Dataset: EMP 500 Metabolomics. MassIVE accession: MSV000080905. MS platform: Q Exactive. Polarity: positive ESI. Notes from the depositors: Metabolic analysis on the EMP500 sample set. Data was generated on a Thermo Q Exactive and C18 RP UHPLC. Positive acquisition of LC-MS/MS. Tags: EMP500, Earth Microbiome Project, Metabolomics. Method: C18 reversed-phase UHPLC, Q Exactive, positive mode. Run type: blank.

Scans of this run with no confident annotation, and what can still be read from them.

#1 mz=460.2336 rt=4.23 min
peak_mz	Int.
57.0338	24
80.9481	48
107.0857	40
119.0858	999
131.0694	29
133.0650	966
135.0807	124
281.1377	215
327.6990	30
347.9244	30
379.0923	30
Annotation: Candidate ion formulas, none certain: C25H34NO7+ (score 0.78, explains 78%). If C25H34NO7+: assigned ions: 281.1377 C15H21O5+, 135.0807 C9H11O+, 133.0650 C9H9O+, 119.0858 C9H11+, 107.0857 C8H11+. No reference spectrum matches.

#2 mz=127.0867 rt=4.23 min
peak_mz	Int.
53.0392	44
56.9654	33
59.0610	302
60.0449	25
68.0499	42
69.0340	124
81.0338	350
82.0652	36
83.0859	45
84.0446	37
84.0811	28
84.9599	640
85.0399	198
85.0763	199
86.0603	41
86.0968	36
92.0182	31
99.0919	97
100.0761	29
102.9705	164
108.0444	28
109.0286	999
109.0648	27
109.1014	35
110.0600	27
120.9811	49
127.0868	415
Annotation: Ion C6H11N2O+, likely [M+H]+ of C6H10N2O; structure open.

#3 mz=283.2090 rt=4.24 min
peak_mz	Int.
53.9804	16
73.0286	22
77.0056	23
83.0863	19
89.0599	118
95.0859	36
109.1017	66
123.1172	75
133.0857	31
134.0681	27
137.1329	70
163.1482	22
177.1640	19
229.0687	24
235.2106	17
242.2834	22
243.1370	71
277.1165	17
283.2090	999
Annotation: Small ions: 163.1482 C12H19+, 137.1329 C10H17+, 123.1172 C9H15+, 109.1017 C8H13+, 95.0859 C7H11+, 83.0863 C6H11+, 73.0286 C3H5O2+. Formula: undetermined. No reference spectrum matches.

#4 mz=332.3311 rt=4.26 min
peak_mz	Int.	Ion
57.9124	33
58.0656	184	C3H8N+
80.9482	59
80.9901	39
90.0914	39
91.0543	478	C7H7+
193.1162	46
208.9587	43
240.2688	225	C16H34N+
332.3312	999	C23H42N+ precursor
Annotation: [M]+ of C23H42N; probably Benzyl-dimethyl-tetradecylammonium, CCCCCCCCCCCCCC[N+](C)(C)Cc1ccccc1 or a near isomer. Class: Benzene and substituted derivatives.
Structure candidates for C23H42N [M]+, most likely first: Benzyl-dimethyl-tetradecylammonium, CCCCCCCCCCCCCC[N+](C)(C)Cc1ccccc1, p=0.84; something else, p=0.16

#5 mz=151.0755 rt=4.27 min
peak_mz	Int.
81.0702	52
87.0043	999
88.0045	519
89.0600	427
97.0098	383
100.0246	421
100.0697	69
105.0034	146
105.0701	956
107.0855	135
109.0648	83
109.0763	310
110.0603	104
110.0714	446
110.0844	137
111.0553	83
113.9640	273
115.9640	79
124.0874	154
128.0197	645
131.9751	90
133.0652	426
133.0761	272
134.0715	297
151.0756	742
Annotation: Ion C9H11O2+, likely [M+H]+ of C9H10O2; structure open.

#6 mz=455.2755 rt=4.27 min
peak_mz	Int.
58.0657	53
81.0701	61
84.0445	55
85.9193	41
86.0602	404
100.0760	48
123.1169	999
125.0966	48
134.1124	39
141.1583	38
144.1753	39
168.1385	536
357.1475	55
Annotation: Candidate ion formulas, none certain: C23H39N2O7+ (score 0.60, explains 82%). If C23H39N2O7+: assigned ions: 168.1385 C10H18NO+, 125.0966 C8H13O+, 123.1169 C9H15+, 100.0760 C5H10NO+, 86.0602 C4H8NO+, 84.0445 C4H6NO+, 81.0701 C6H9+, 58.0657 C3H8N+. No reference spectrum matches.

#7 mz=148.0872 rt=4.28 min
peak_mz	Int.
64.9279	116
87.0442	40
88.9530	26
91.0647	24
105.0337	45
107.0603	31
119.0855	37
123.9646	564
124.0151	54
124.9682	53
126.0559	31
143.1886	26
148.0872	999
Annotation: Tentative composition C8H10N3+. This spectrum alone may not be enough to confirm it.

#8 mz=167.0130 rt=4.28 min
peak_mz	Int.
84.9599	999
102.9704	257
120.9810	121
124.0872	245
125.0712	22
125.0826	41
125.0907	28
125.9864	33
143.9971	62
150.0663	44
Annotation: Probably not a sample metabolite as such: calcium adduct ion, CaC5H7N2O2+.

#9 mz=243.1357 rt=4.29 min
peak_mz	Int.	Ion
53.0507	22
57.0704	97	C4H9+
80.9481	27
82.9453	26
243.1364	999	C14H20NaO2+ precursor
Annotation: Tentative composition C14H20NaO2+.
Structure candidates for C14H20O2 [M+Na]+, most likely first: heptyl benzoate, CCCCCCCOC(=O)c1ccccc1, p=0.10; something else, p=0.90

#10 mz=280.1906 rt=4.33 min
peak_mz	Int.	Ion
57.0704	13
58.0657	13	C3H8N+
80.9481	14
81.0702	13	C6H9+
95.0851	12
98.0888	12
123.1169	22	C9H15+
149.0236	27	C8H5O3+
164.9310	20
167.0853	30	C13H11+
168.0890	13
195.0812	21
202.1080	16
223.0755	52
224.0795	24
224.1288	323	C12H18NO3+
251.0708	23
252.8602	13
258.1726	16
280.1907	999	C16H26NO3+ precursor
Annotation: The ion is C16H26NO3+. This scan alone may not settle the call.

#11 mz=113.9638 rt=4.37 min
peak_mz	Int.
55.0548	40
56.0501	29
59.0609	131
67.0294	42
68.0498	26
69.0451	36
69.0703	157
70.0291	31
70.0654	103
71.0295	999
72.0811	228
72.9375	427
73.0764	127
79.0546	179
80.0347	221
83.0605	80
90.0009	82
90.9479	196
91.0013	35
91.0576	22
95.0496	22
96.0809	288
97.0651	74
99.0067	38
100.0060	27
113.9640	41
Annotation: Formula: undetermined. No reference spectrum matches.

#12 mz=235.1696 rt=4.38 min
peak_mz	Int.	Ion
57.0704	191	C4H9+ from *C(C)(C)C
123.0443	14	C7H7O2+
179.1070	256	C11H15O2+ from *c1cc(C=O)cc(C(C)(C)C)c1O
180.1100	16
235.1697	999	C15H23O2+ precursor
Annotation: [M+H]+ of C15H22O2, probably 3,5-Ditert-butyl-4-hydroxybenzaldehyde, CC(C)(C)c1cc(C=O)cc(C(C)(C)C)c1O.
Structure candidates for C15H22O2 [M+H]+, most likely first: 3,5-Ditert-butyl-4-hydroxybenzaldehyde, CC(C)(C)c1cc(C=O)cc(C(C)(C)C)c1O, p=0.88; 3,5-Di-tert-butylsalicylaldehyde, CC(C)(C)c1cc(C=O)c(O)c(C(C)(C)C)c1, p=0.06; something else, p=0.06

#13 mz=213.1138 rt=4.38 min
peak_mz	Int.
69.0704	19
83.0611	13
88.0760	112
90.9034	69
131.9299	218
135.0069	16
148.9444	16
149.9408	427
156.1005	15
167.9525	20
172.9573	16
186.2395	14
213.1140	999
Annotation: Likely inorganic or metal-containing ion.

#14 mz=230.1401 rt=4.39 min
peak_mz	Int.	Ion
56.0243	24
82.1167	20
99.0080	30
107.0609	26	C6H7N2+
147.0921	28	C9H11N2+
148.0875	241	C8H10N3+
149.0708	29	C6H7N5+•
189.1139	183	C10H13N4+
190.0791	28
190.0964	32
213.1150	36
230.1410	999	C12H16N5+ precursor
Annotation: Tentative composition C12H16N5+.

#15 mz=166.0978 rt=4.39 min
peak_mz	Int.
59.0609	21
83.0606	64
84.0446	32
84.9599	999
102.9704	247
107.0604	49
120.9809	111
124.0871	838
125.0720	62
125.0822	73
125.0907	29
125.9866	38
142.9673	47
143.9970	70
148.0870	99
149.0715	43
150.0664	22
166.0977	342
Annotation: Tentative composition C8H12N3O+. Some main peaks are unassigned, so the spectrum may be mixed.

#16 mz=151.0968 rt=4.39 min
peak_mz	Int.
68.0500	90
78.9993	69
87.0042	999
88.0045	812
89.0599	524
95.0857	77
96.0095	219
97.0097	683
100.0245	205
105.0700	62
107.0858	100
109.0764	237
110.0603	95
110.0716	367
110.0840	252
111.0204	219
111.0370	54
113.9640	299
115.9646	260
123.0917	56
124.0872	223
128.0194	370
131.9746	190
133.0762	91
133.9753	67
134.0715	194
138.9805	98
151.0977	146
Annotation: Mass differences fit NH3 to 134.0715, HCN to 124.0872. Small ions: 134.0715 C7H8N3+, 124.0872 C6H10N3+, 123.0917 C7H11N2+, 110.0716 C5H8N3+, 109.0764 C6H9N2+, 89.0599 C4H9O2+, 68.0500 C4H6N+. Formula: undetermined. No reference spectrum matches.

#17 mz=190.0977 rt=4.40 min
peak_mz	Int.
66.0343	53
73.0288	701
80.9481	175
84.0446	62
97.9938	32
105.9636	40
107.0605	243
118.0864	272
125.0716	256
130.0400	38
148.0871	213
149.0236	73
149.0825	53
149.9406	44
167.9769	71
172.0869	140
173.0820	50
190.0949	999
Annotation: Mass differences fit H2O to 172.0869, C2H2O to 148.0871. Small ions: 172.0869 C10H10N3+, 149.0825 C7H9N4+, 148.0871 C8H10N3+, 130.0400 C7H4N3+, 125.0716 C6H9N2O+, 107.0605 C6H7N2+, 84.0446 C4H6NO+, 66.0343 C4H4N+. Formula: undetermined. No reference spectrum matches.

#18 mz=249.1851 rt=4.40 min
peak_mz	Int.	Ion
57.0704	174	C4H9+ from *C(C)(C)C
80.9481	44
124.0872	23
125.0906	14
137.0601	100	C8H9O2+
162.0428	42
193.1227	677	C12H17O2+ from *c1cc(C(C)=O)cc(C(C)(C)C)c1O
194.1260	34
249.1852	999	C16H25O2+ precursor
Annotation: [M+H]+ of C16H24O2, probably 3',5'-Bis(tert-butyl)-4'-hydroxyacetophenone, CC(=O)c1cc(C(C)(C)C)c(O)c(C(C)(C)C)c1.
Structure candidates for C16H24O2 [M+H]+, most likely first: 3',5'-Bis(tert-butyl)-4'-hydroxyacetophenone, CC(=O)c1cc(C(C)(C)C)c(O)c(C(C)(C)C)c1, p=0.75; 1-(3,5-ditert-butyl-2-hydroxyphenyl)ethanone, CC(=O)c1cc(C(C)(C)C)cc(C(C)(C)C)c1O, p=0.03; 7-tert-butyl-2,2,8-trimethyl-3,4-dihydrochromen-6-ol, Cc1c2c(cc(O)c1C(C)(C)C)CCC(C)(C)O2, p=0.03; something else, p=0.19

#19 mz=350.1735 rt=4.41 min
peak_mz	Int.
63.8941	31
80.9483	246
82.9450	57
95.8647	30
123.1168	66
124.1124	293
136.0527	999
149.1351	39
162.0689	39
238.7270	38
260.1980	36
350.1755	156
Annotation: Small ions: 124.1124 C8H14N+, 123.1168 C9H15+. Formula: undetermined. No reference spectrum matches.
